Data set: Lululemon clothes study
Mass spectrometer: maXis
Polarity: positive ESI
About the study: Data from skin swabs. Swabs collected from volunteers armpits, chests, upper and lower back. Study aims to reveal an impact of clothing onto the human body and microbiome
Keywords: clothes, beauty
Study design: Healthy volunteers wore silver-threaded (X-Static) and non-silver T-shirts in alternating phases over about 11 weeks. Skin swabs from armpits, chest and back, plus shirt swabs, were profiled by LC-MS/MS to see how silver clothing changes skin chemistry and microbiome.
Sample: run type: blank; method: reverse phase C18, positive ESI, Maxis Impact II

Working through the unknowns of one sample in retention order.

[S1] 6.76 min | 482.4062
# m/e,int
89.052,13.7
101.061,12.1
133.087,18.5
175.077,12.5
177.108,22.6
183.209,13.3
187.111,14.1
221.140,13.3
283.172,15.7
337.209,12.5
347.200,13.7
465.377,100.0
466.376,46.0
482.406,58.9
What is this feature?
The ion is C25H56NO7+. Likely class: Organooxygen compounds. A better scan would help confirm this. Estimated probability 0.92.
Peak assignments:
482.406 C25H56NO7+ (precursor)
466.376 C24H52NO7+ (loss of CH4)
465.377 C25H53O7+ (loss of NH3)
283.172 C12H27O7+
187.111 C13H15O+
183.209 C13H27+
101.061 C5H9O2+

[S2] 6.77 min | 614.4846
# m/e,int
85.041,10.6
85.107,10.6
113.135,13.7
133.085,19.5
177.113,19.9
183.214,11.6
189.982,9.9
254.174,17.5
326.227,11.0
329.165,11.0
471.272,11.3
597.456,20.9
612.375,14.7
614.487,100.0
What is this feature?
Ion formula probably C31H68NO10+. A better scan would help confirm this.

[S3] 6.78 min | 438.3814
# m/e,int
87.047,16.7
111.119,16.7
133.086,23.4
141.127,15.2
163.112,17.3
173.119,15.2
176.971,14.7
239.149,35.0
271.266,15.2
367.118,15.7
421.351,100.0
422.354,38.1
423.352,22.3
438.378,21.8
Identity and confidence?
The ion is C23H52NO6+. A better scan would help confirm this.

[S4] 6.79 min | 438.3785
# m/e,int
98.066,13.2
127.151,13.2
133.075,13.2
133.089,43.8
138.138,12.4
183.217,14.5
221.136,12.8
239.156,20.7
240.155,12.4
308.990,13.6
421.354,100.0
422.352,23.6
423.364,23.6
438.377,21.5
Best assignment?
Ion formula probably C23H52NO6+. Another ion of the same compound would help confirm this. Estimated probability 0.85.
Peak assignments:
438.377 C23H52NO6+ (precursor)
422.352 C22H48NO6+ (loss of CH4)
421.354 C23H49O6+ (loss of NH3)

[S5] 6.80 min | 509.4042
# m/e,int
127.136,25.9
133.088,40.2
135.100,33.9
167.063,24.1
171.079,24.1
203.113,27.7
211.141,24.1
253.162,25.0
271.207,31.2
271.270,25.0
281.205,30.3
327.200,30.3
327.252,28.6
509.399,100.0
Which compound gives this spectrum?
Ion formula probably C27H57O8+. A better scan would help confirm this. Much of the strong signal is not assigned to this ion.

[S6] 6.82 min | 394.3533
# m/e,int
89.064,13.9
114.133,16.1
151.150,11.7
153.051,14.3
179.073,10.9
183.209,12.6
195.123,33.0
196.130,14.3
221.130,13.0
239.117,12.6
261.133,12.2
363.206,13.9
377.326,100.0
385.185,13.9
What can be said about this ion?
C21H48NO5+; most likely C21H44O5 as [M+NH4]+. No structure assigned. Likely class: Organooxygen compounds. A better scan would help confirm this. Estimated probability 0.92.
Peak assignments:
377.326 C21H45O5+ (loss of NH3)
195.123 C8H19O5+
183.209 C13H27+
151.150 C11H19+
Structure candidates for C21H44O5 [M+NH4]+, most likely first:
21% 2-[2-[2-(2-tridecoxyethoxy)ethoxy]ethoxy]ethanol, CCCCCCCCCCCCCOCCOCCOCCOCCO
9% 2-[2-[2-[2-(11-methyldodecoxy)ethoxy]ethoxy]ethoxy]ethanol, CC(C)CCCCCCCCCCOCCOCCOCCOCCO
3% CCCCCCCCCC(C)CCOCCOCCOCCOCCO (in silico)
67% something else

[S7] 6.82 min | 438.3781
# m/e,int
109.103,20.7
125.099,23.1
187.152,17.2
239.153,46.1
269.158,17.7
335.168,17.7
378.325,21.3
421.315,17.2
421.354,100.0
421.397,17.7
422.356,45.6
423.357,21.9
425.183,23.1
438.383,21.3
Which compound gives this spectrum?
The ion is C23H52NO6+. A better scan would help confirm this. Much of the strong signal is not assigned to this ion.

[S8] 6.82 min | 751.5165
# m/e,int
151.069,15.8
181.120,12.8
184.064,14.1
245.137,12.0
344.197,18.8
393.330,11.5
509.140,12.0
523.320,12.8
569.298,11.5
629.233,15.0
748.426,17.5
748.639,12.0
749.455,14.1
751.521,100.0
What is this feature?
Ion formula probably C37H76NaO13+. Another ion of the same compound would help confirm this.
